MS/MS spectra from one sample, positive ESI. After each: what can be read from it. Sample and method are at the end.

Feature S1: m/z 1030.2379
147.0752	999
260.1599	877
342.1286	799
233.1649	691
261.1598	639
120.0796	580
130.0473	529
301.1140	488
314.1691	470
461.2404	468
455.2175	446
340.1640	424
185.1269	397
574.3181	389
Fragments with one fitting formula: 147.0752 C5H11N2O3+, 120.0796 C8H10N+. No formula scored well. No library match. Observed at 5.7 min.

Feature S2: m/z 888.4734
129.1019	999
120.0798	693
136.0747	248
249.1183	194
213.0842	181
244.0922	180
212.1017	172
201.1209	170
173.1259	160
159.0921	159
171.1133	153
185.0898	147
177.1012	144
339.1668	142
Fragments with one fitting formula: 120.0798 C8H10N+. No formula scored well. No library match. Observed at 5.7 min.

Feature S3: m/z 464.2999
335.2364	999	C24H31O+ (loss of C2H11NO5)
353.2459	635	C24H33O2+ (loss of C2H9NO4)
317.2266	544	C24H29+ (loss of C2H13NO6)
227.1426	408	C16H19O+
410.2678	381	C26H36NO3+ (loss of 3 H2O)
225.1587	341
307.2409	323	C23H31+ (loss of C3H11NO6)
428.2805	277
336.2320	252	C23H30NO+ (loss of C3H12O5)
209.1327	249	C16H17+
371.2615	245
354.2529	242	C24H34O2+•
199.1496	228
185.1334	224
C26H42NO6+; most likely C26H41NO6 as [M+H]+. No structure assigned. Likely class: Steroids and steroid derivatives. Estimated probability 0.90. Observed at 5.7 min.
Possible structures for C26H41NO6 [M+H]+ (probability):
49% 7-oxo-glycodeoxycholate, CC(CCC(=O)NCC(=O)O)C1CCC2C3C(=O)CC4CC(O)CCC4(C)C3CC(O)C12C
51% none of these

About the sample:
Source: Homo sapiens
Mass spectrometer: maXis
Sample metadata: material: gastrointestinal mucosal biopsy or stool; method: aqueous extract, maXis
Dataset: Human dataset
MassIVE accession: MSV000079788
